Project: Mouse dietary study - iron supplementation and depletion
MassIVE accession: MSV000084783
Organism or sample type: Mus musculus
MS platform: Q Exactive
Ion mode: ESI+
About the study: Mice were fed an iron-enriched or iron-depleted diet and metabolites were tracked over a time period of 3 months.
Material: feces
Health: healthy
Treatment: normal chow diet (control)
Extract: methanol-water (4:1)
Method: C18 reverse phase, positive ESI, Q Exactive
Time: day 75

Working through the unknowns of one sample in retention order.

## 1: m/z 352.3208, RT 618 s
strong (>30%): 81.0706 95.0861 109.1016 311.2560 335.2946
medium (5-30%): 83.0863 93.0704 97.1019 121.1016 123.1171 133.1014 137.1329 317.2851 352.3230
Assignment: Losses from the precursor: NH3 to 335.2946, H2O + NH3 to 317.2851. A weak lead: FA 22:3, C22H38O2, [M+NH4]+.

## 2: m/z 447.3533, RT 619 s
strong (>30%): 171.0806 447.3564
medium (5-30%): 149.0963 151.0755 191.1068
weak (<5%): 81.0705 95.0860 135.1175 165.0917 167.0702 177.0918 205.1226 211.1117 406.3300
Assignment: Low-mass fragments fit 165.0917 C10H13O2+, 149.0963 C10H13O+, 135.1175 C10H15+, 95.0860 C7H11+, 81.0705 C6H9+. No confident formula. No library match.

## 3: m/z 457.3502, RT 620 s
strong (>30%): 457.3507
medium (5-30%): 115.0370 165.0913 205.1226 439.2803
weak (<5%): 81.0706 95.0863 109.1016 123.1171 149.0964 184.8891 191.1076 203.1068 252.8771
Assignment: Low-mass fragments fit 149.0964 C10H13O+, 123.1171 C9H15+, 109.1016 C8H13+, 95.0863 C7H11+, 81.0706 C6H9+. No confident formula. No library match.

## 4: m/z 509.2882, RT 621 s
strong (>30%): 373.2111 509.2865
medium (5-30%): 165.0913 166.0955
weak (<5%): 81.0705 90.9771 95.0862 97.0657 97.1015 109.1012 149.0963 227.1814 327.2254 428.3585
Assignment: Ion formula C29H42NaO6+; adduct and structure open. Another ion of the same compound would help confirm this.

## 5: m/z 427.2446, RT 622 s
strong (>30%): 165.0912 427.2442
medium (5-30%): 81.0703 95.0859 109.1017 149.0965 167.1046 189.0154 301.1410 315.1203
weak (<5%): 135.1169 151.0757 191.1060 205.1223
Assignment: Low-mass fragments fit 149.0965 C10H13O+, 109.1017 C8H13+, 95.0859 C7H11+, 81.0703 C6H9+. No confident formula. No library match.

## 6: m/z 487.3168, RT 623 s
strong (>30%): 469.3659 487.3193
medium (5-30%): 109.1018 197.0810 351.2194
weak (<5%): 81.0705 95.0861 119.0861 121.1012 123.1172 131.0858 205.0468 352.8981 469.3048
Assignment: Low-mass fragments fit 131.0858 C10H11+, 121.1012 C9H13+, 109.1018 C8H13+, 95.0861 C7H11+, 81.0705 C6H9+. No confident formula. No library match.

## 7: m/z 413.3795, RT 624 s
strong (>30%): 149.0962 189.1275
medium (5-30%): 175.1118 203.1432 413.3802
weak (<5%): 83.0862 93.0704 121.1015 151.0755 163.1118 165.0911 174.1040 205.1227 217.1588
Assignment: Tentatively alpha-Tocopherol, Cc1c(C)c2c(c(C)c1O)CCC(C)(CCCC(C)CCCC(C)CCCC(C)C)O2 or a related isomer (C29H50O2, [M+H-H2O]+).
Possible structures (probability): alpha-Tocopherol, Cc1c(C)c2c(c(C)c1O)CCC(C)(CCCC(C)CCCC(C)CCCC(C)C)O2 as [M+H-H2O]+ (62%); 2,5,7,8-tetramethyl-2-(4,8,12-trimethyltridecyl)chromene, Cc1cc(C)c2c(c1C)OC(C)(CCCC(C)CCCC(C)CCCC(C)C)C=C2 as [M+H]+ (in silico) (4%); 2-hexadecyl-2,5,7,8-tetramethyl-3,4-dihydrochromen-6-ol, CCCCCCCCCCCCCCCCC1(C)CCc2c(C)c(O)c(C)c(C)c2O1 as [M+H-H2O]+ (3%); Cc1cc(C)c2c(c1C)OC(C)(CCCC(C)CCCC(C)CCCC(C)C)C(O)C2 as [M+H-H2O]+ (3%); Cc1c(C)c2c(c(C)c1O)CC(C)(CCCC(C)CCCC(C)CCCC(C)C)OC2 as [M+H-H2O]+ (3%); something else (25%)

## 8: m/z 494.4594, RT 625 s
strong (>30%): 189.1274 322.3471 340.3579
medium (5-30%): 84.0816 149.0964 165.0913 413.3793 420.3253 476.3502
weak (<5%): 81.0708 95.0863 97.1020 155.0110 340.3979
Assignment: Low-mass fragments fit 149.0964 C10H13O+, 84.0816 C5H10N+. No confident formula. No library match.

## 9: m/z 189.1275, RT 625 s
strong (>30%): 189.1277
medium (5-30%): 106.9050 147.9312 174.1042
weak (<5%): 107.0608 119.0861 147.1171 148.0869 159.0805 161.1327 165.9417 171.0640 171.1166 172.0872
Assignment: Best ion formula, uncertain: C13H17O+. This spectrum alone may not be enough to confirm it.

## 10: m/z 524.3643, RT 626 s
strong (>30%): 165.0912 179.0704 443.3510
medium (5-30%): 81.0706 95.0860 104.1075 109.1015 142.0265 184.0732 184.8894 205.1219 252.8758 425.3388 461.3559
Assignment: Low-mass fragments fit 109.1015 C8H13+, 104.1075 C5H14NO+, 95.0860 C7H11+, 81.0706 C6H9+. No confident formula. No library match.

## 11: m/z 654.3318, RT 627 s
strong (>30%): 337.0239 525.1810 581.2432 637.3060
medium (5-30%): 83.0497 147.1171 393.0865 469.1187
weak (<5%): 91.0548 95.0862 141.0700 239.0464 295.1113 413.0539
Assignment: Losses from the precursor: NH3 to 637.3060. Tentatively CC(C)(C)c1ccc(OP2(=O)OCC3(CO2)COP(=O)(Oc2ccc(C(C)(C)C)cc2C(C)(C)C)OC3)c(C(C)(C)C)c1 (C33H50O8P2, [M+NH4]+). Likely class: Organic phosphoric acids and derivatives.
Possible structures for C33H50O8P2 [M+NH4]+ (probability): CC(C)(C)c1ccc(OP2(=O)OCC3(CO2)COP(=O)(Oc2ccc(C(C)(C)C)cc2C(C)(C)C)OC3)c(C(C)(C)C)c1 (66%); something else (34%)

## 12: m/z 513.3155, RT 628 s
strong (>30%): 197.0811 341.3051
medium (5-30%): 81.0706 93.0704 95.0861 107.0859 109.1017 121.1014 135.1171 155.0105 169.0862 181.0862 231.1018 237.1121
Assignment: Low-mass fragments fit 121.1014 C9H13+, 107.0859 C8H11+, 95.0861 C7H11+, 93.0704 C7H9+, 81.0706 C6H9+. No confident formula. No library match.

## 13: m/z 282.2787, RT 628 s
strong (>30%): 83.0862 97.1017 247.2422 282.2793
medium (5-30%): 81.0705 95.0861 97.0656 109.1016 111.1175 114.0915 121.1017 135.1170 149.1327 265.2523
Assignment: Losses from the precursor: NH3 to 265.2523, H2O + NH3 to 247.2422. A weak lead: FA 18:1 amide, C18H35NO, [M+H]+.

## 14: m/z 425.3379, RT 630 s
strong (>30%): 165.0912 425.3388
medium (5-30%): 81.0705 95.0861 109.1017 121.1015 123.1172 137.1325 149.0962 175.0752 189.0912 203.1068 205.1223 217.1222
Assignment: Low-mass fragments fit 149.0962 C10H13O+, 123.1172 C9H15+, 109.1017 C8H13+, 95.0861 C7H11+, 81.0705 C6H9+. No confident formula. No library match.

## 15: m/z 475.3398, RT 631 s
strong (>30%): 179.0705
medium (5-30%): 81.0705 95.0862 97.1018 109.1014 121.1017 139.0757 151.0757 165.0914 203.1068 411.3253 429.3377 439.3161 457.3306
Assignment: Losses from the precursor: H2O to 457.3306. Best ion formula, uncertain: C29H47O5+. This scan alone may not settle the call.
Possible structures for C29H46O5 [M+H]+ (probability): Cc1c(C)c2c(c(C)c1O)C(=O)CC(C)(CCCC(C)CCCC(C)CCCC(C)C(=O)O)O2 (in silico) (11%); something else (89%)

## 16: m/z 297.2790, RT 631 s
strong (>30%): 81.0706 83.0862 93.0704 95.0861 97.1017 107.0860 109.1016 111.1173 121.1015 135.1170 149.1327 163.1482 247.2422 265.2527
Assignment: Losses from the precursor: CH4O to 265.2527. Likely formula C19H36O2 ([M+H]+, ion C19H37O2+).

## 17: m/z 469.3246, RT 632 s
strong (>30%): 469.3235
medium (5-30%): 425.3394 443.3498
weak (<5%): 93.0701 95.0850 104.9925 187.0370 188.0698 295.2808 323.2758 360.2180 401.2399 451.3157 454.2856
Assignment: Losses from the precursor: H2O to 451.3157. Low-mass fragments fit 93.0701 C7H9+. No confident formula. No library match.

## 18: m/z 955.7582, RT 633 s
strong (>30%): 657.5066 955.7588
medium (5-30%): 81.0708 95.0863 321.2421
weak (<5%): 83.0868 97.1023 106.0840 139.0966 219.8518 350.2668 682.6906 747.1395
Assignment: Best ion formula, uncertain: C57H104NaO9+.

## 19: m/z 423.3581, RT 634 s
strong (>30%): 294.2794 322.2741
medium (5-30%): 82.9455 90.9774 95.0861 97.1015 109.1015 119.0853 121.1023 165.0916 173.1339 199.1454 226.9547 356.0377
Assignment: Best ion formula, uncertain: C25H47N2O3+.

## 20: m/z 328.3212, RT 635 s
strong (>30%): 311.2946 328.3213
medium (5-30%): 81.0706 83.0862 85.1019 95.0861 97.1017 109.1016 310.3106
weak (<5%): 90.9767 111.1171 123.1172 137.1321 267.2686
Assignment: Losses from the precursor: NH3 to 311.2946, H2O to 310.3106. [M+H]+ of C20H41NO2; probably NAE 18:0, CCCCCCCCCCCCCCCCCC(=O)NCCO or a near isomer.
Possible structures for C20H41NO2 [M+H]+ (probability): NAE 18:0, CCCCCCCCCCCCCCCCCC(=O)NCCO (82%); something else (18%)

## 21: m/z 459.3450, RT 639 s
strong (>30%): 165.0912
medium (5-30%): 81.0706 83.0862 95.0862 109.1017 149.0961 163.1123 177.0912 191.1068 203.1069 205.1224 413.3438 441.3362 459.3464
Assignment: Losses from the precursor: H2O to 441.3362. Likely formula C29H46O4 ([M+H]+, ion C29H47O4+). Likely class: Prenol lipids.
Possible structures for C29H46O4 [M+H]+ (probability): CC(=CCCC(C)CCCC(C)CCCC1(C)CCc2c(C)c(O)c(C)c(C)c2O1)C(=O)O (in silico) (14%); Cc1c(C)c2c(c(C=O)c1O)CCC(C)(C(=O)CCC(C)CCCC(C)CCCC(C)C)O2 (10%); something else (76%)

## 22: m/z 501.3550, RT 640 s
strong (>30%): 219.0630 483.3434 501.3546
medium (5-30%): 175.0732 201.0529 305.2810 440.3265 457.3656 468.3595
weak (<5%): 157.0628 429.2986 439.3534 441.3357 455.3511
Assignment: Losses from the precursor: CO2 to 457.3656. Likely formula C29H50O5 ([M+Na]+, ion C29H50NaO5+).

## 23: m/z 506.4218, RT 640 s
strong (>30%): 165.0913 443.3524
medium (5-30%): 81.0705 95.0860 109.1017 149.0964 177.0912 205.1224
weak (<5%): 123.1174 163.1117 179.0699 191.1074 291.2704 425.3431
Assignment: Best ion formula, uncertain: C31H56NO4+.
Possible structures for C31H52O4 [M+NH4]+ (probability): CCOC(=O)C(C)CCCC(C)CCCC(C)CCCC1(C)CCc2c(C)c(O)c(C)c(C)c2O1 (in silico) (16%); something else (84%)

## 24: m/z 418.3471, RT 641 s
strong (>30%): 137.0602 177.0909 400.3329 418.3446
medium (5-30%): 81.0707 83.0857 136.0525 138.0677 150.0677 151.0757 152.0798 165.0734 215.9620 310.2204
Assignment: Low-mass fragments fit 83.0857 C6H11+, 81.0707 C6H9+. No confident formula. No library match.

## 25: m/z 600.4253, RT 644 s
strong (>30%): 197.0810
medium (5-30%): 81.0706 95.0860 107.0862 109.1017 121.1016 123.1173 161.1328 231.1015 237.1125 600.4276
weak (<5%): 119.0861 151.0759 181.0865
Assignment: Best ion formula, uncertain: C36H58NO6+.

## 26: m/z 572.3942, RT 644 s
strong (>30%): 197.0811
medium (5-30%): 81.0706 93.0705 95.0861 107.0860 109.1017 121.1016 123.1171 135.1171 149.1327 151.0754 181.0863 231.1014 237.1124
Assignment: Likely formula C34H50O6 ([M+NH4]+, ion C34H54NO6+).

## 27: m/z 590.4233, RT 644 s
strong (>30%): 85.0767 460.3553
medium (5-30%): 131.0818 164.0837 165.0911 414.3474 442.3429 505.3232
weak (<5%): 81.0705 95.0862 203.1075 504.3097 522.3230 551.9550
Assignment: Low-mass fragments fit 131.0818 C5H11N2O2+, 85.0767 C4H9N2+. No confident formula. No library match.

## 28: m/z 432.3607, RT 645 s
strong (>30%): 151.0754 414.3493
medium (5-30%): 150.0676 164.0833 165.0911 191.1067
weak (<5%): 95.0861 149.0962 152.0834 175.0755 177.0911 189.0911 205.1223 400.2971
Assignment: Formula candidates: C24H51NO3P+ (97% of fragment height). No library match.

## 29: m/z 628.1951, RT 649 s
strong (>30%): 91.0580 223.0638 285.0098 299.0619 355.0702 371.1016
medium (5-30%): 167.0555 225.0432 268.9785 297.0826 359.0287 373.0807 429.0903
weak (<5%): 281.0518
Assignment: Reads as siloxane background ion.
